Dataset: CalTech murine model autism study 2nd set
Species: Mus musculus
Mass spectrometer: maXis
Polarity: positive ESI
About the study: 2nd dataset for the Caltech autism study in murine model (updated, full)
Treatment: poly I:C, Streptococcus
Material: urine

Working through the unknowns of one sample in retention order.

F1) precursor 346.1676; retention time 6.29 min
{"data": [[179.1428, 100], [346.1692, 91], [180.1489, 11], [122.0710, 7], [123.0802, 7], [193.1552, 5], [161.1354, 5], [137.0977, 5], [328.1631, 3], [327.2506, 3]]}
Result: Ion formula probably C16H28NO5S+. A better scan would help confirm this.
Peak formulas, by exact mass: 346.1692: C16H28NO5S+ precursor; 179.1428: C12H19O+; 161.1354: C9H21S+; 123.0802: C8H11O+

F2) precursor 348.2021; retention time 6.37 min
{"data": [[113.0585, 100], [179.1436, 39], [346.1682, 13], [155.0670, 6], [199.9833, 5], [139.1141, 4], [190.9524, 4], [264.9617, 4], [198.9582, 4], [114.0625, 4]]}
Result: Ion formula probably C16H30NO7+.

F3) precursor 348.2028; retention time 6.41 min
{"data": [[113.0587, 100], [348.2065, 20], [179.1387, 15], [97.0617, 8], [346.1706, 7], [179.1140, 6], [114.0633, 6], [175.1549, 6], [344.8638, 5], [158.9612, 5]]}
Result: Tentatively Tetraethylene glycol dimethacrylate, C=C(C)C(=O)OCCOCCOCCOCCOC(=O)C(=C)C (C16H26O7, [M+NH4]+).
Peak formulas, by exact mass: 113.0587: C6H9O2+

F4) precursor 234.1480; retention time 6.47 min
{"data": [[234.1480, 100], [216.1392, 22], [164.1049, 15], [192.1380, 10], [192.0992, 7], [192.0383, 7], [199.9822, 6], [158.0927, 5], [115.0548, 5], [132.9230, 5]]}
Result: Ion formula probably C14H20NO2+.

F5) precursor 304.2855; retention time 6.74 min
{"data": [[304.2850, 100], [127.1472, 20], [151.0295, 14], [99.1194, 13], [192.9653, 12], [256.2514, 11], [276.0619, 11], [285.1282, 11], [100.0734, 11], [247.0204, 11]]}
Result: Ion formula probably C17H38NO3+. A better scan would help confirm this.

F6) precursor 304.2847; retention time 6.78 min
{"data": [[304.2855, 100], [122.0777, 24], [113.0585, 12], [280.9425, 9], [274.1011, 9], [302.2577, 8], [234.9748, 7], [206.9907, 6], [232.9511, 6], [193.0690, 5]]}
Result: Ion formula probably C17H38NO3+. A better scan would help confirm this.

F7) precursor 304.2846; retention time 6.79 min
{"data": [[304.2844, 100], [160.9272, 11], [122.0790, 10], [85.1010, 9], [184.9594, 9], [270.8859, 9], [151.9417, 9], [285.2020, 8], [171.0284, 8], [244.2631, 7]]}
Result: Ion formula probably C17H38NO3+. A better scan would help confirm this.

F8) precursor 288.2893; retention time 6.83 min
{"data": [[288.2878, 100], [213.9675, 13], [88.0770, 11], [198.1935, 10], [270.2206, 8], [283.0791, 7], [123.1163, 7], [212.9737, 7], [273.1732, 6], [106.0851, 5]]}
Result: Ion formula probably C17H38NO2+.

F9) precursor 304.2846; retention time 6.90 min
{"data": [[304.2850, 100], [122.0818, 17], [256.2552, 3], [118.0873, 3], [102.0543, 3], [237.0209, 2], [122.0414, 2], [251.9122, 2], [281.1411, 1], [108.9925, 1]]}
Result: Ion formula probably C17H38NO3+.
Peak formulas, by exact mass: 304.2850: C17H38NO3+ precursor; 122.0818: C4H12NO3+; 118.0873: C5H12NO2+; 102.0543: C4H8NO2+

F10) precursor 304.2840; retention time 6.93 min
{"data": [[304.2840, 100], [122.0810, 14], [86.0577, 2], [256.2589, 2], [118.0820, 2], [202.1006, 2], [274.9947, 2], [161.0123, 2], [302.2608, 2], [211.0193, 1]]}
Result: Ion formula probably C17H38NO3+. A better scan would help confirm this.
Peak formulas, by exact mass: 304.2840: C17H38NO3+ precursor; 122.0810: C4H12NO3+

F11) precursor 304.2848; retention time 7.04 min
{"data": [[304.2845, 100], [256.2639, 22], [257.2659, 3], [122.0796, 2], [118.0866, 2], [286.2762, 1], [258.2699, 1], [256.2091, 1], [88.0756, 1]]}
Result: [M+H]+ of C17H37NO3; a weak lead is N,N-bis(2-hydroxyethyl)tridecan-1-amine oxide, CCCCCCCCCCCCC[N+]([O-])(CCO)CCO or something close to it. Class: Organonitrogen compounds.
Candidates for C17H37NO3 [M+H]+, with the chance of each: N,N-bis(2-hydroxyethyl)tridecan-1-amine oxide, CCCCCCCCCCCCC[N+]([O-])(CCO)CCO, p=0.40; none of these, p=0.60
Peak formulas, by exact mass: 304.2845: C17H38NO3+ precursor; 286.2762: C17H36NO2+ loss of H2O; 256.2639: C16H34NO+ loss of CH4O2; 118.0866: C5H12NO2+

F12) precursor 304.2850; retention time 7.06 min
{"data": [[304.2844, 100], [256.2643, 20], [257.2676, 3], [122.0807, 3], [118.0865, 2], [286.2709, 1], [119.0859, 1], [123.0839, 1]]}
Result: [M+H]+ of C17H37NO3; a weak lead is N,N-bis(2-hydroxyethyl)tridecan-1-amine oxide, CCCCCCCCCCCCC[N+]([O-])(CCO)CCO or something close to it. Class: Organonitrogen compounds.
Candidates for C17H37NO3 [M+H]+, with the chance of each: N,N-bis(2-hydroxyethyl)tridecan-1-amine oxide, CCCCCCCCCCCCC[N+]([O-])(CCO)CCO, p=0.40; none of these, p=0.60
Peak formulas, by exact mass: 304.2844: C17H38NO3+ precursor; 256.2643: C16H34NO+ loss of CH4O2; 122.0807: C4H12NO3+; 118.0865: C5H12NO2+

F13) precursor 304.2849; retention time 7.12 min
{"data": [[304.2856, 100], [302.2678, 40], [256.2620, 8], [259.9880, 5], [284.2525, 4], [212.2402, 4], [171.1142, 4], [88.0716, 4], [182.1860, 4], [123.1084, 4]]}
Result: Ion formula probably C17H38NO3+.

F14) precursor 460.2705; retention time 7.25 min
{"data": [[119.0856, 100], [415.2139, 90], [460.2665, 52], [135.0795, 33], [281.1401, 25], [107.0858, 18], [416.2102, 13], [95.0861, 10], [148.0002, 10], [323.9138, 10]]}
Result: Neutral losses: C2H7N to 415.2139. Formula candidates: C26H38NO6+ (score 0.45, explains 67%). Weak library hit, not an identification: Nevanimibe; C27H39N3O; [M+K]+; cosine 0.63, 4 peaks.

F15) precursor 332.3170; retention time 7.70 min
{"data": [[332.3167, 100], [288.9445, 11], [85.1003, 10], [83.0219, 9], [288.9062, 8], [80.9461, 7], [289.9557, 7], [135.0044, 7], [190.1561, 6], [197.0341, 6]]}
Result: Ion formula probably C19H42NO3+. A better scan would help confirm this.
